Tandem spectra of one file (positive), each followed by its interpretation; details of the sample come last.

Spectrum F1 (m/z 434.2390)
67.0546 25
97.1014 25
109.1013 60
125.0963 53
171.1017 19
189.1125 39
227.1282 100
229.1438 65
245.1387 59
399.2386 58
Best ion formula, uncertain: C20H36NO9+. The call may need more than this one scan. Confidence 0.77. RT 255 s.
Peaks: 67.0546 C5H7+ | 97.1014 C7H13+ | 109.1013 C8H13+ | 125.0963 C8H13O+ | 171.1017 C9H15O3+ | 189.1125 C9H17O4+ | 227.1282 C12H19O4+ | 229.1438 C12H21O4+ | 245.1387 C12H21O5+ (C8H15NO4 lost)

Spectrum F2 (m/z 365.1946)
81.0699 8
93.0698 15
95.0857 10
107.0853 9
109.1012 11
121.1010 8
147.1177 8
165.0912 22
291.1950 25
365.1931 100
Best ion formula, uncertain: C18H30NaO6+. This ion alone may not settle the call. Confidence 0.77. RT 294 s.
Peaks: 81.0699 C6H9+ | 93.0698 C7H9+ | 95.0857 C7H11+ | 107.0853 C8H11+ | 109.1012 C8H13+ | 121.1010 C9H13+ | 147.1177 C11H15+ | 165.0912 C10H13O2+ | 291.1950 C18H27O3+ (H3NaO3 lost) | 365.1931 C18H30NaO6+ precursor

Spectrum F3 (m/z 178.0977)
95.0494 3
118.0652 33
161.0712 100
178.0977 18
[M+H]+ of C9H11N3O; best candidate, uncertain: [(E)-1-phenylethylideneamino]urea, CC(=NNC(N)=O)c1ccccc1. Confidence 0.57. RT 186 s.
Chance of each structure for C9H11N3O [M+H]+: [(E)-1-phenylethylideneamino]urea, CC(=NNC(N)=O)c1ccccc1 0.57 | something else 0.43
Peaks: 118.0652 C8H8N+ (CH4N2O lost) | 161.0712 C9H9N2O+ (NH3 lost) | 178.0977 C9H12N3O+ precursor

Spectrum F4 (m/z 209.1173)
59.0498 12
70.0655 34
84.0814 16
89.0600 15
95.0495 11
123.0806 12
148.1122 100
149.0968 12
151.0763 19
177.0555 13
Neutral losses: C2H4O2 to 149.0968. Small ions: 148.1122 C10H14N+, 123.0806 C8H11O+, 95.0495 C6H7O+, 89.0600 C4H9O2+, 70.0655 C4H8N+. Commonly read as 89.0600 (polyethylene glycol unit), 70.0655 (proline immonium), though other structures fit. RT 59 s.

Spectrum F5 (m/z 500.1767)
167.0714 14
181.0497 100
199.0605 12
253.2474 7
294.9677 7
Likely formula C22H26O12 ([M+NH4]+, ion C22H30NO12+). Confidence 0.89. RT 168 s.
Chance of each structure for C22H26O12 [M+NH4]+: 4-Hydroxy-2-methoxyphenol 1-O-(6-O-syringoyl)glucoside, COc1cc(O)ccc1OC1OC(COC(=O)c2cc(OC)c(O)c(OC)c2)C(O)C(O)C1O 0.39 | COc1cc(OC2OC(COC(=O)c3cc(OC)c(O)c(OC)c3)C(O)C(O)C2O)ccc1O 0.06 | COc1ccc(OC2OC(COC(=O)c3cc(OC)c(O)c(OC)c3)C(O)C(O)C2O)c(O)c1 0.04 | something else 0.51
Peaks: 167.0714 C9H11O3+ | 181.0497 C9H9O4+ | 199.0605 C9H11O5+

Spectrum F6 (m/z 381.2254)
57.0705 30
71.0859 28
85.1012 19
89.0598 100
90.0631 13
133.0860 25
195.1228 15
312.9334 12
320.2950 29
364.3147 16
Likely formula C19H34O6 ([M+Na]+, ion C19H34NaO6+). This ion alone may not settle the call. Confidence 0.89. RT 312 s.
Peaks: 57.0705 C4H9+ | 71.0859 C5H11+ | 85.1012 C6H13+ | 89.0598 C4H9O2+ | 133.0860 C6H13O3+ | 195.1228 C8H19O5+ (C11H15NaO lost)

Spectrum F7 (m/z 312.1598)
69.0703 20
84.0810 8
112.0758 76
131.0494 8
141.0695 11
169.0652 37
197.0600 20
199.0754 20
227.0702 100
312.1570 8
Likely Piperettine, O=C(C=CC=CC=Cc1ccc2c(c1)OCO2)N1CCCCC1 (C19H21NO3, [M+H]+). Class: Benzodioxoles. Confidence 0.71. RT 300 s.
Chance of each structure for C19H21NO3 [M+H]+: Piperettine, O=C(C=CC=CC=Cc1ccc2c(c1)OCO2)N1CCCCC1 0.71 | something else 0.29
Peaks: 69.0703 C5H9+ | 84.0810 C5H10N+ tetrahydropyridinium (piperidine type) | 112.0758 C6H10NO+ | 131.0494 C9H7O+ (C10H15NO2 lost) | 141.0695 C11H9+ (C8H13NO3 lost) | 169.0652 C12H9O+ (C7H13NO2 lost) | 197.0600 C13H9O2+ (C6H13NO lost) | 199.0754 C13H11O2+ (C6H11NO lost) | 227.0702 C14H11O3+ (C5H11N lost) | 312.1570 C19H22NO3+ precursor

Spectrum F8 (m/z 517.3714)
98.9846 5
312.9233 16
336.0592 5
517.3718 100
Ion formula C26H54NaO8+; adduct and structure open. This ion alone may not settle the call. RT 321 s.

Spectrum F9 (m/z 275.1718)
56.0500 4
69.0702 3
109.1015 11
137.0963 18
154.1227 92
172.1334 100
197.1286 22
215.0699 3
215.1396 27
Formula candidates: C11H23N4O4+ 0.66. If right, neutral C11H22N4O4, [M+H]+. If C11H23N4O4+: fragments: 215.1396 C10H19N2O3+, 197.1286 C10H17N2O2+, 172.1334 C9H18NO2+, 154.1227 C9H16NO+, 137.0963 C9H13O+, 109.1015 C8H13+, 56.0500 C3H6N+. RT 150 s.

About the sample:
Organism: Homo sapiens
MS platform: Q Exactive
Study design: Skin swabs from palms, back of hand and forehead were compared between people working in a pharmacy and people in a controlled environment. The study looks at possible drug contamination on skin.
Sample: material: skin swab
Project: Pharm vs Control Skin study
